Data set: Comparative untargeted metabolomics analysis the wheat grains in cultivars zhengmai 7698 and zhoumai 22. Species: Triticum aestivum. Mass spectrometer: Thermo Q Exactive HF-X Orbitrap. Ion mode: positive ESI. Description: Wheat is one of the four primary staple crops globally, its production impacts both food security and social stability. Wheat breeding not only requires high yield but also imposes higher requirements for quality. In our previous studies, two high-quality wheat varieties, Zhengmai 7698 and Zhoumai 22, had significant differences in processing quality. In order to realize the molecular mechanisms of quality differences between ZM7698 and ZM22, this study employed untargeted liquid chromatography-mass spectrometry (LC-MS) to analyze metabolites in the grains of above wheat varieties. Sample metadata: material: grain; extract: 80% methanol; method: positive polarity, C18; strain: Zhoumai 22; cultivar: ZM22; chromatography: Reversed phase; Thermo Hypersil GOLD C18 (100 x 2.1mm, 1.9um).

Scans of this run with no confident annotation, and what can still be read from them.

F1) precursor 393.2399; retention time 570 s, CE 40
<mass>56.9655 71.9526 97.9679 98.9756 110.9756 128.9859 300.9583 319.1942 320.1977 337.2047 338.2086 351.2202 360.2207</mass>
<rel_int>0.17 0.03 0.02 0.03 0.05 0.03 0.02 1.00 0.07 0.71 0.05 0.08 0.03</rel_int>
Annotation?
The ion is C21H38KO4+. This ion alone may not settle the call. Much of the strong signal is not assigned to this ion. The spectrum may be mixed.

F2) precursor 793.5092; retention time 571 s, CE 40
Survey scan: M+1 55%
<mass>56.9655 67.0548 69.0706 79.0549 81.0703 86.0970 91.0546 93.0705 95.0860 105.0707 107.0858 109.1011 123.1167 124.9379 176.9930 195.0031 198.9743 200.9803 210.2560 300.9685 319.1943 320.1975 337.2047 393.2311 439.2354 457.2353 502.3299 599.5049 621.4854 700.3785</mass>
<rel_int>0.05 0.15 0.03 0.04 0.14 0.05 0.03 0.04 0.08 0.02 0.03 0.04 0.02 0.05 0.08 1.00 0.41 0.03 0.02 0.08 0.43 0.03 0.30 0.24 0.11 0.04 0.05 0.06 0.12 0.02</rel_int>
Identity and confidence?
Fragments with one fitting formula: 95.0860 C7H11+, 86.0970 C5H12N+, 81.0703 C6H9+, 67.0548 C5H7+. No confident formula. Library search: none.

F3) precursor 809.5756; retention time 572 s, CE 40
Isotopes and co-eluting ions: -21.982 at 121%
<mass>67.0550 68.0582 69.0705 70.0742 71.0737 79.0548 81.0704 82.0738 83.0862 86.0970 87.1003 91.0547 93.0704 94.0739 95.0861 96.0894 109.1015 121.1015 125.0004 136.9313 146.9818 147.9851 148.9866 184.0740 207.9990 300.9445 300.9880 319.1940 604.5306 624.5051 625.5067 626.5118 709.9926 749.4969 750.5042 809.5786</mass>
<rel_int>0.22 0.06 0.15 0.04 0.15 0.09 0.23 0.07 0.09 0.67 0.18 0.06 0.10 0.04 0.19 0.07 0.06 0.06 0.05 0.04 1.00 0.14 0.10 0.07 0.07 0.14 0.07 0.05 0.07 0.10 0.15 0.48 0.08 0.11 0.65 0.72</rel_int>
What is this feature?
Neutral losses: C3H9N to 750.5042. Fragments with one fitting formula: 121.1015 C9H13+, 109.1015 C8H13+, 95.0861 C7H11+, 93.0704 C7H9+, 91.0547 C7H7+, 86.0970 C5H12N+, 83.0862 C6H11+, 81.0704 C6H9+, 79.0548 C6H7+, 69.0705 C5H9+, 67.0550 C5H7+. No confident formula. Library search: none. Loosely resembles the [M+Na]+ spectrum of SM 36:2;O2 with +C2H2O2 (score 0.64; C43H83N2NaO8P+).

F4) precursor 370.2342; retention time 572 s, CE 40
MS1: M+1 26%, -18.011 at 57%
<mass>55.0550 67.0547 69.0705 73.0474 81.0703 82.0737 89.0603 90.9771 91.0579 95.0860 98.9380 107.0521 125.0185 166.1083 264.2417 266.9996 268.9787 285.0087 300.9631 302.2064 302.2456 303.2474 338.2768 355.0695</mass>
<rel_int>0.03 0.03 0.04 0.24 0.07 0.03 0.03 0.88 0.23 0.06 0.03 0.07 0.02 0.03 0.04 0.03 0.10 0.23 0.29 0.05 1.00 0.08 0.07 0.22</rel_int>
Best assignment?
Fragments with one fitting formula: 95.0860 C7H11+, 81.0703 C6H9+. No confident formula. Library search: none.

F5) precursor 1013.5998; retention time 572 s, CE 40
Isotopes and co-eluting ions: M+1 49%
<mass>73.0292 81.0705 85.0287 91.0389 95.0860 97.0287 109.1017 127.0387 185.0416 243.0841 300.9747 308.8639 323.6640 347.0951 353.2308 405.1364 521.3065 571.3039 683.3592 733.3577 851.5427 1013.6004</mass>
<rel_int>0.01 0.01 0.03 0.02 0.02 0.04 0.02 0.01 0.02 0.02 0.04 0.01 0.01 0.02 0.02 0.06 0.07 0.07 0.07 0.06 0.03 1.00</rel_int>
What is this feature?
Fragments with one fitting formula: 109.1017 C8H13+, 97.0287 C5H5O2+, 95.0860 C7H11+, 91.0389 C3H7O3+, 85.0287 C4H5O2+, 81.0705 C6H9+, 73.0292 C3H5O2+. No confident formula. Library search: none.

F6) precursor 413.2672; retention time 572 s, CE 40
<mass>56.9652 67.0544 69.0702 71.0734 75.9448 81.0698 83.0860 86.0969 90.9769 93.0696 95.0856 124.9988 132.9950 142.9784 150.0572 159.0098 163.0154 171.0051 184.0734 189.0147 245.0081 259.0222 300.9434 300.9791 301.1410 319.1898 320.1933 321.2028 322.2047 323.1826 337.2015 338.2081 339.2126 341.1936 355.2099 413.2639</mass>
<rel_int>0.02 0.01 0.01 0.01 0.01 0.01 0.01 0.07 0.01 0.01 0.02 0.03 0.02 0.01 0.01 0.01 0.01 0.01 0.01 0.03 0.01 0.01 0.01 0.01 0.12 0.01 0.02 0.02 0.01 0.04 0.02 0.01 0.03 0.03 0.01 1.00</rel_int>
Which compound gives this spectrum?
Fragments with one fitting formula: 95.0856 C7H11+, 93.0696 C7H9+, 86.0969 C5H12N+, 83.0860 C6H11+, 81.0698 C6H9+, 69.0702 C5H9+, 67.0544 C5H7+. No confident formula. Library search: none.

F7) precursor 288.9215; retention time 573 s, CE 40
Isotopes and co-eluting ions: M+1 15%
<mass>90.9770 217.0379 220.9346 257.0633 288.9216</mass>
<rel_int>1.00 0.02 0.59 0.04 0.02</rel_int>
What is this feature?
Likely inorganic or metal-containing ion.

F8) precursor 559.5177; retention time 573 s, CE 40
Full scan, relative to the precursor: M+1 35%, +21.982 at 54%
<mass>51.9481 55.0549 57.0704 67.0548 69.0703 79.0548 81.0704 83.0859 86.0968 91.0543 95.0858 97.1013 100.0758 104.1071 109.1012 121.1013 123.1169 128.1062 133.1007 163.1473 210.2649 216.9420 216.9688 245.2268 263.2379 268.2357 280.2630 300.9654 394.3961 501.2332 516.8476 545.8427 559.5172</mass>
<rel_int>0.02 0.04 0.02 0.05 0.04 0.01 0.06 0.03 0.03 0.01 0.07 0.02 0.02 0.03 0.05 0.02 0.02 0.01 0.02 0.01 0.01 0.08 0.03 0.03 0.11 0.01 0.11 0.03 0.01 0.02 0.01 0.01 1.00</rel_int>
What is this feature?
The ion at 280.2630 would be the monomer if this is a proton-bound dimer. Fragments with one fitting formula: 133.1007 C10H13+, 123.1169 C9H15+, 121.1013 C9H13+, 109.1012 C8H13+, 104.1071 C5H14NO+, 97.1013 C7H13+, 95.0858 C7H11+, 91.0543 C7H7+, 86.0968 C5H12N+, 83.0859 C6H11+, 81.0704 C6H9+, 79.0548 C6H7+, 69.0703 C5H9+, 67.0548 C5H7+, 57.0704 C4H9+, 55.0549 C4H7+. No confident formula. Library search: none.

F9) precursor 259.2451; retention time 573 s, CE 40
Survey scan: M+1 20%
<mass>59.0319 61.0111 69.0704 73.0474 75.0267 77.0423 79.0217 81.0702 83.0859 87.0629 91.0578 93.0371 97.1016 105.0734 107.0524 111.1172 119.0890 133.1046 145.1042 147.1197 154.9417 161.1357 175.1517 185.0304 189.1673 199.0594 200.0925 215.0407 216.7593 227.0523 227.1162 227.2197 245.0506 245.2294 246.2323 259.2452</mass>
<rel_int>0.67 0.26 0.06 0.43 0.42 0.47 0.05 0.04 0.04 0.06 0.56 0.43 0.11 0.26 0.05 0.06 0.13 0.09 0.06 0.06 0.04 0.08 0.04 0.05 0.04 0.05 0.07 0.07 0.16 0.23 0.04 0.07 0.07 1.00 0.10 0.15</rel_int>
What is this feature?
No confident formula. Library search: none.

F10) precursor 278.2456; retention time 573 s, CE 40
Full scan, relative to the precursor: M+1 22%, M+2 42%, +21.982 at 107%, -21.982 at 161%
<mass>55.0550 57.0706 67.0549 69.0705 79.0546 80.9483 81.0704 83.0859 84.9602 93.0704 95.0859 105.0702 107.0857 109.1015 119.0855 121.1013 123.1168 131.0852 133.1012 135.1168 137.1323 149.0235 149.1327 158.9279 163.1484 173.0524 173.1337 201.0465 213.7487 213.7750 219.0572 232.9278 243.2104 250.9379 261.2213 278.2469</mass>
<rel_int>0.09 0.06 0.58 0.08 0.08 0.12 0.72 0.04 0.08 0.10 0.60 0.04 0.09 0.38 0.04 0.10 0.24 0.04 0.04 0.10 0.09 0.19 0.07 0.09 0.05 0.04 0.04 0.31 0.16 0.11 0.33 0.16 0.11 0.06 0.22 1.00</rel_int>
<assignment>"C4H7+" "C4H9+" "C5H7+" "C5H9+" "C6H7+" "" "C6H9+" "C6H11+" "" "C7H9+" "C7H11+" "" "C8H11+" "C8H13+" "" "C9H13+" "C9H15+" "" "" "C10H15+" "C10H17+" "" "C11H17+" "" "" "" "" "" "" "" "" "" "" "" "" "precursor"</assignment>
What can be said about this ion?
[M+Na]+ of C16H33NO; probably Palmitamide, CCCCCCCCCCCCCCCC(N)=O or a near isomer. Likely class: Fatty Acyls. This ion alone may not settle the call.

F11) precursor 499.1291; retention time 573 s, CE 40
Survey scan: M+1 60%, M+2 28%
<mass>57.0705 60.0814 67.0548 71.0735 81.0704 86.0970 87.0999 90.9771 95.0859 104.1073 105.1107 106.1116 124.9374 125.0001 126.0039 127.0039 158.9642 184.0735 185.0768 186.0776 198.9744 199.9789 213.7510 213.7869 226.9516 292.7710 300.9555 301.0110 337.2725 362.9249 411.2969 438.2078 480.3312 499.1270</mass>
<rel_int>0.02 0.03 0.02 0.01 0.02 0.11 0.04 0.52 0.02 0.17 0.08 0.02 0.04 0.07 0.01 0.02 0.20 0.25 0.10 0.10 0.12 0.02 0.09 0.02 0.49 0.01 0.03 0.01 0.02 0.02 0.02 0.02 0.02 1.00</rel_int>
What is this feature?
Fragments with one fitting formula: 104.1073 C5H14NO+, 86.0970 C5H12N+, 60.0814 C3H10N+. No confident formula. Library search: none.

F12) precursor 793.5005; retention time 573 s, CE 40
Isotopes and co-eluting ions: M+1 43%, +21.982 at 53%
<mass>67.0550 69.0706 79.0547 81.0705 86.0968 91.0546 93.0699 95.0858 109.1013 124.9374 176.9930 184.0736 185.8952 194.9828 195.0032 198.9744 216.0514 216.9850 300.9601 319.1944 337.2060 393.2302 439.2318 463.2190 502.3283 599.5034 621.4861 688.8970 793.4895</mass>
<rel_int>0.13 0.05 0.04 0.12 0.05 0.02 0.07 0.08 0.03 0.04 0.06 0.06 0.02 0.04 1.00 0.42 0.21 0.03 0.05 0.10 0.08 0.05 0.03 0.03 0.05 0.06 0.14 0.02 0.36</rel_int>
<assignment>"C5H7+" "C5H9+" "C6H7+" "C6H9+" "" "" "C7H9+" "C7H11+" "" "" "C3H7NaO5P+" "" "" "" "C3H9NaO6P+" "" "" "" "" "" "" "" "" "" "" "" "" "" ""</assignment>
Which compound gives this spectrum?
Likely formula C42H75O10P ([M+Na]+, ion C42H75NaO10P+). Likely class: Glycerophospholipids.

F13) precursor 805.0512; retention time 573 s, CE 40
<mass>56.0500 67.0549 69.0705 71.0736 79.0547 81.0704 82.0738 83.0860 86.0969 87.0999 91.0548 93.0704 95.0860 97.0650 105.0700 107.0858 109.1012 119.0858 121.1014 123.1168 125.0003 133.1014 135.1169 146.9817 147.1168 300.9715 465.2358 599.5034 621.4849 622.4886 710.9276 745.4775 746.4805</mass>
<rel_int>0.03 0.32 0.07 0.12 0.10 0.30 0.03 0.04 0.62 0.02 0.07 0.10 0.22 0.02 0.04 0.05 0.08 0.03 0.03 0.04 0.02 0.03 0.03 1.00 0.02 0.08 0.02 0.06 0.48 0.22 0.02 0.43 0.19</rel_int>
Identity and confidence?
Fragments with one fitting formula: 109.1012 C8H13+, 95.0860 C7H11+, 93.0704 C7H9+, 91.0548 C7H7+, 86.0969 C5H12N+, 81.0704 C6H9+, 79.0547 C6H7+, 69.0705 C5H9+, 67.0549 C5H7+. No confident formula. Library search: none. The spectrum may be mixed.

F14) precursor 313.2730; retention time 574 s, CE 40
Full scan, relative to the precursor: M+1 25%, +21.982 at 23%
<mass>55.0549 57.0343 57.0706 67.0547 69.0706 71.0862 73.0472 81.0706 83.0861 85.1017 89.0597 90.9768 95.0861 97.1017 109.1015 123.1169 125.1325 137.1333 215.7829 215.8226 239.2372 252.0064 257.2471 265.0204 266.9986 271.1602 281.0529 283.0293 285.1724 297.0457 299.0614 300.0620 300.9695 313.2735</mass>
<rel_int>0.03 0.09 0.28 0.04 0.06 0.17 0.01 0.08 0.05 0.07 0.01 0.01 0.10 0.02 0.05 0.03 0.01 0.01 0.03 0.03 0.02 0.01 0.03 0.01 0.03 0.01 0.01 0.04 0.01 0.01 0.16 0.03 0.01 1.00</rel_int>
<assignment>"C4H7+" "C3H5O+" "C4H9+" "C5H7+" "C5H9+" "C5H11+" "" "C6H9+" "C6H11+" "C6H13+" "" "" "C7H11+" "C7H13+" "C8H13+" "C9H15+" "" "" "" "" "C16H31O+" "" "C16H33O2+" "" "" "" "" "" "" "" "" "" "" "precursor"</assignment>
Identity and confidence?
Likely the lipid MG 16:0 (C19H38O4, [M+H-H2O]+).

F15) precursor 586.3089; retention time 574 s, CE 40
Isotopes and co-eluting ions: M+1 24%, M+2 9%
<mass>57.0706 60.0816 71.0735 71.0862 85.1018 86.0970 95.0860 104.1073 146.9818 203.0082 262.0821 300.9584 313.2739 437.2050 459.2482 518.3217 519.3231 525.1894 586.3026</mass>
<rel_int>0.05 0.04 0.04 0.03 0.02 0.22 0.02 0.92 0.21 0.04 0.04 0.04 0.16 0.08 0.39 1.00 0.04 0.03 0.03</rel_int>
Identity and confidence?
Fragments with one fitting formula: 104.1073 C5H14NO+, 86.0970 C5H12N+. No confident formula. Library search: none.

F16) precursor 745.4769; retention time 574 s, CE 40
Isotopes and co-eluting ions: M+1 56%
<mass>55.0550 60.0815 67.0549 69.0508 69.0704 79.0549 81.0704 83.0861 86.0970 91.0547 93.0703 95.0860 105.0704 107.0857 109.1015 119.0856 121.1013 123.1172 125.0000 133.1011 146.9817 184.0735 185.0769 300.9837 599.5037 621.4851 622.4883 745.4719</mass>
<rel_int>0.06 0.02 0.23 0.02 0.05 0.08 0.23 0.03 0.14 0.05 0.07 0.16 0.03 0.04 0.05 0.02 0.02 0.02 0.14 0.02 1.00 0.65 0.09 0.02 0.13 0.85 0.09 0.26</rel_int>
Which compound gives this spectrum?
Fragments with one fitting formula: 109.1015 C8H13+, 95.0860 C7H11+, 93.0703 C7H9+, 91.0547 C7H7+, 86.0970 C5H12N+, 81.0704 C6H9+, 79.0549 C6H7+, 69.0704 C5H9+, 67.0549 C5H7+, 55.0550 C4H7+. No confident formula. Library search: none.
